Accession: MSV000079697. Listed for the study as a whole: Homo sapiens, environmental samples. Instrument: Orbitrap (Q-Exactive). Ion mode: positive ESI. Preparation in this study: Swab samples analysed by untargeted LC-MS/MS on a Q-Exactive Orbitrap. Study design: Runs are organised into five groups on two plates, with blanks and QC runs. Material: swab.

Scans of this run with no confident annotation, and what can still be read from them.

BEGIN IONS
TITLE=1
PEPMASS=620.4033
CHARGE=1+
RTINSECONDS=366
85.1017 16 C6H13+
87.0446 5 C4H7O2+
89.0602 100 C4H9O2+
97.1017 5 C7H13+
117.0913 7 C6H13O2+
133.0860 60
177.1120 20 C8H17O4+
285.2784 8 C18H37O2+
327.2010 13 C14H31O8+
329.3050 6 C20H41O3+
523.4200 45 C28H59O8+
524.4233 18
540.4470 16
541.4490 6
END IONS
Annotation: Likely CCCCCCCCCCCCCCOCCOCCOCCOCCOCCOCCOCCOS(=O)(=O)O or a close isomer (C28H58O11S, [M+NH4]+). Class: Organic sulfuric acids and derivatives. Estimated probability 0.71.
Structure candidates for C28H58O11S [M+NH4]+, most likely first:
  CCCCCCCCCCCCCCOCCOCCOCCOCCOCCOCCOCCOS(=O)(=O)O 71%
  something else 29%

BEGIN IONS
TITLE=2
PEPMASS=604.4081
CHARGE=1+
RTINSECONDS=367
85.1018 13 C6H13+
87.0447 9 C4H7O2+
89.0602 70 C4H9O2+
117.0912 10 C6H13O2+
133.0860 46
177.1122 18 C8H17O4+
227.1312 6
283.1749 13 C12H27O7+
435.3675 12 C24H51O6+
479.3935 52 C26H55O7+
480.4295 29
524.4516 100
525.4547 41
526.4555 7
END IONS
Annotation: Tentative composition C28H62NO10S+. The call may need more than this one scan. Estimated probability 0.66.
Structure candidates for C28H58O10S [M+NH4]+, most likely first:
  CCCCCCCCCCCCCCCCOCCOCCOCCOCCOCCOCCOS(=O)(=O)O 42%
  something else 58%

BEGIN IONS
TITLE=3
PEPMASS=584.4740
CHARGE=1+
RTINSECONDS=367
83.0861 4 C6H11+
85.1017 23 C6H13+
87.0446 8 C4H7O2+
89.0602 100 C4H9O2+
90.0635 4
97.1015 4 C7H13+
117.0911 11 C6H13O2+
131.0705 4 C6H11O3+
133.0860 57
177.1120 20 C8H17O4+
221.1380 4
285.2786 6 C18H37O2+
371.2272 5 C16H35O9+
567.4464 8 C30H63O9+
END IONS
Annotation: Tentatively CCCCCCCCCCCCCCOCCOCCOCCOCCOCCOCCOCCOCCO or a related isomer (C30H62O9, [M+NH4]+). Class: Organooxygen compounds. Estimated probability 0.64.
Structure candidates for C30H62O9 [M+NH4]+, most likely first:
  CCCCCCCCCCCCCCOCCOCCOCCOCCOCCOCCOCCOCCO 64%
  something else 36%

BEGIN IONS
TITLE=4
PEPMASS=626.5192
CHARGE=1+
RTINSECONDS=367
85.1017 48 C6H13+
87.0446 19 C4H7O2+
89.0602 100
117.0912 17 C6H13O2+
133.0859 63
177.1120 20
239.1527 7
255.2681 9 C17H35O+
501.3756 80
502.3792 25
545.4011 14
546.4056 54
547.4078 15
611.4717 8
END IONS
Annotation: Ion C33H72NO9+, likely [M+NH4]+ of C33H68O9; structure open. Class: Organooxygen compounds. This scan alone may not settle the call. Estimated probability 0.92.

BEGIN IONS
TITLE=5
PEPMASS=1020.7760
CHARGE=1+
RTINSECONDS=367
97.1016 4
99.0808 4
101.0964 11 C6H13O+
115.0756 5 C6H11O2+
115.1120 65 C7H15O+
116.1153 4
117.0912 42 C6H13O2+
159.1378 3
173.1536 100 C10H21O2+
174.1569 11
175.1328 8 C9H19O3+
231.1953 12 C13H27O3+
233.1745 4 C12H25O4+
447.3461 6 C28H47O4+
END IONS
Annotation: Tentative composition C52H110NO17+. Estimated probability 0.64.
Structure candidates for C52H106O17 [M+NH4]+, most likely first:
  CCCCOCC(C)OCC(C)OCC(C)OCC(C)OCC(C)OCC(C)OCC(C)OCC(C)OCC(C)OCC(C)OCC(C)OCC(C)OCC(C)OCC(C)OCC(C)OCC(C)O 48%
  something else 52%

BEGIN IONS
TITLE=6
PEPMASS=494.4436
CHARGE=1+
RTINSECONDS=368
85.1017 100 C6H13+
87.0446 29 C4H7O2+
89.0602 81
97.1015 12 C7H13+
99.1173 16 C7H15+
117.0912 37 C6H13O2+
133.0859 40
177.1122 13
227.2367 16 C15H31O+
283.1750 12
285.2786 23
447.3465 9
477.4164 9 C27H57O6+
479.3933 16
END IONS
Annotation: Ion C27H60NO6+, likely [M+NH4]+ of C27H56O6; structure open. This scan alone may not settle the call. Estimated probability 0.71.
Structure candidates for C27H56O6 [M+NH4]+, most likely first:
  CCCCCCCCCCCCOCC(C)OCC(C)OCC(C)OCC(C)OCC(C)O (in silico) 12%
  CCCCCCCCCCCCOC(C)COC(C)COC(C)COC(C)COC(C)CO 5%
  something else 83%

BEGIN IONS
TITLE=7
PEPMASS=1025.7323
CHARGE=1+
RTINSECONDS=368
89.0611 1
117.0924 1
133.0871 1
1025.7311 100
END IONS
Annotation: Tentative composition C52H106NaO17+. This ion alone may not settle the call.

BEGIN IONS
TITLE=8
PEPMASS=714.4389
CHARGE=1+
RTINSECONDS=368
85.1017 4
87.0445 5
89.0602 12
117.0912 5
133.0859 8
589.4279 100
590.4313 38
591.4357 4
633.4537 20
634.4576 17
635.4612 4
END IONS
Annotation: Small ions: 117.0912 C6H13O2+, 89.0602 C4H9O2+, 87.0445 C4H7O2+.
